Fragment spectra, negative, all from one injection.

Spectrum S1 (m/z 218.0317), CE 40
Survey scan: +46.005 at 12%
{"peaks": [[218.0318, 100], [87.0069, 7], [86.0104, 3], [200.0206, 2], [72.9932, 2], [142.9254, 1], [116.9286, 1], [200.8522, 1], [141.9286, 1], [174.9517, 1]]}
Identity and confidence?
Likely inorganic or metal-containing ion. This scan alone may not settle the call. It comes off at 16.7 min.

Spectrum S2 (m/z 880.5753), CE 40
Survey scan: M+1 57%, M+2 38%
{"peaks": [[255.2332, 100, "C16H31O2-"], [79.0557, 69, "C6H7-"], [642.4713, 67, "C32H69NO9P-"], [278.2784, 67]]}
Identity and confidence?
Ion formula probably C48H83NO11P-. This scan alone may not settle the call. It comes off at 16.7 min.

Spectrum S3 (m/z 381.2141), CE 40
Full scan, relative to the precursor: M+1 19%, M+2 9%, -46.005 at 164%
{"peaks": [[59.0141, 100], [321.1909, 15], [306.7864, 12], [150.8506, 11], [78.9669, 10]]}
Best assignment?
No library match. Ranked ion formulas (unconfirmed): C17H33O9-, score 0.53. It comes off at 16.7 min.

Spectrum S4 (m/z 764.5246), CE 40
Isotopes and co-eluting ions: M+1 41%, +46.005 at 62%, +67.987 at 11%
{"peaks": [[255.2333, 100, "C16H31O2-"], [302.2885, 97], [303.2323, 82], [227.2024, 78, "C14H27O2-"], [690.5067, 62], [281.2485, 52, "C18H33O2-"], [59.0141, 37, "C2H3O2-"], [193.9746, 23]]}
Annotation?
Ion C43H75NO8P-, likely [M-H]- of C43H76NO8P; structure open. Class: Glycerophospholipids. It comes off at 16.8 min.

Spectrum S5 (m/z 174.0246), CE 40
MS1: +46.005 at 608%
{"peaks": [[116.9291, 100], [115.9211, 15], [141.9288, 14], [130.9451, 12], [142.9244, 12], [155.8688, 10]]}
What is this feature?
Likely inorganic or metal-containing ion. It comes off at 16.8 min.

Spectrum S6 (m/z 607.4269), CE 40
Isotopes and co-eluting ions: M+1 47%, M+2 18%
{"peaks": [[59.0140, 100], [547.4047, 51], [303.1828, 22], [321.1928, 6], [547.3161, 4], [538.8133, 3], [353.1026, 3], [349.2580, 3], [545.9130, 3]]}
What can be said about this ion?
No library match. Ranked ion formulas (unconfirmed): C32H63O8S-, score 0.88. Assuming C32H63O8S-: fragment formulas: 547.4047 C30H59O6S-, 321.1928 C15H29O7-, 303.1828 C15H27O6-, 59.0140 C2H3O2-. Mass differences fit C2H4O2 to 547.4047. It comes off at 16.8 min.

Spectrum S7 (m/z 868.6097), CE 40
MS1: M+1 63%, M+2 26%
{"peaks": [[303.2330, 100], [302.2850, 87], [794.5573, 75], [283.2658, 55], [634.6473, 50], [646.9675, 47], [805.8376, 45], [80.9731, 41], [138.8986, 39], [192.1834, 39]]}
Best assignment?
Probably PC 38:4, C46H84NO8P, as [M+CH3COO]-. It comes off at 16.8 min.

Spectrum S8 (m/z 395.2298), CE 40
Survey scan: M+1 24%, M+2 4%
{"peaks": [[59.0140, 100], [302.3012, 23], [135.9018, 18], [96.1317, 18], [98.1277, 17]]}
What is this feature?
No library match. Ranked ion formulas (unconfirmed): C18H35O9-, score 0.17. It comes off at 16.8 min.

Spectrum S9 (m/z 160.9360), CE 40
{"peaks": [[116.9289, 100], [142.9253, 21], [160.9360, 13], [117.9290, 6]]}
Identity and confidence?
Likely inorganic or metal-containing ion. It comes off at 16.8 min.

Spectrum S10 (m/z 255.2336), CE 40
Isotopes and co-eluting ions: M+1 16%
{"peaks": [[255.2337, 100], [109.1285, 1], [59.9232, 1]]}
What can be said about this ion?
Ion formula probably C16H31O2-. This scan alone may not settle the call. It comes off at 16.8 min.

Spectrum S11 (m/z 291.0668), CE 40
{"peaks": [[131.0139, 100], [145.0295, 90, "C9H5O2-"], [291.0656, 37, "C18H11O4- (precursor)"], [247.0576, 30], [89.9960, 28]]}
What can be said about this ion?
Ion formula probably C18H11O4-. The spectrum may be mixed. It comes off at 16.9 min.

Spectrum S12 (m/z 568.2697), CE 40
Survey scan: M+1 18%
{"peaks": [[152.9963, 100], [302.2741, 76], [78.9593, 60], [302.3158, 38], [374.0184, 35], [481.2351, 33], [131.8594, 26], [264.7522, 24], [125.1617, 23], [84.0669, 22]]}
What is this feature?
A weak lead: LPS 22:6, C28H44NO9P, [M-H]-. It comes off at 16.9 min.

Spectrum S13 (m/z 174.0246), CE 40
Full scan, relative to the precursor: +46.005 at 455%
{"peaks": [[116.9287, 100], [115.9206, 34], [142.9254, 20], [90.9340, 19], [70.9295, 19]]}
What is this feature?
Likely inorganic or metal-containing ion. It comes off at 16.9 min.

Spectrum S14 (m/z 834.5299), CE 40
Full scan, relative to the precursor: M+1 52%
{"peaks": [[283.2652, 100, "C18H35O2-"], [172.9479, 58], [152.9962, 53, "C3H6O5P-"], [76.0037, 48, "CH2NO3-"], [129.9028, 43], [94.0034, 42]]}
Best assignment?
A weak lead: PS 40:6, C46H78NO10P, [M-H]-. This scan alone may not settle the call. It comes off at 17.0 min.

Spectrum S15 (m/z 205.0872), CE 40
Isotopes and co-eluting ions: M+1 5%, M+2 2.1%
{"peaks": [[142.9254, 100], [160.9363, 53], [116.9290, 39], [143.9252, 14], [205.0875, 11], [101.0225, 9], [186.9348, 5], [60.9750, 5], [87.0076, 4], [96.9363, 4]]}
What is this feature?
Likely inorganic or metal-containing ion. It comes off at 17.0 min.

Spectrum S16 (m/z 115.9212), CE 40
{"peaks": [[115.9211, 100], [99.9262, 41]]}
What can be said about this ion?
Likely inorganic or metal-containing ion. It comes off at 17.0 min.

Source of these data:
Organism: Mus musculus
Instrument: Thermo Q Exactive HF hybrid Orbitrap
Preparation in this study: Cortex ground in liquid nitrogen, extracted with 80% methanol, diluted to 53% methanol, centrifuged. Reversed-phase UHPLC (Hypersil GOLD aQ) on Q Exactive HF, positive and negative modes; Compound Discoverer 3.1.
This injection: material: anterior cingulate cortex; genotype: Shank3b knockout; treatment: KO; sample source: Anterior Cingulate Cortex; chromatography: Reversed phase; Thermo Hypersil GOLD aQ (100 x 2.1mm,1.9um)
Data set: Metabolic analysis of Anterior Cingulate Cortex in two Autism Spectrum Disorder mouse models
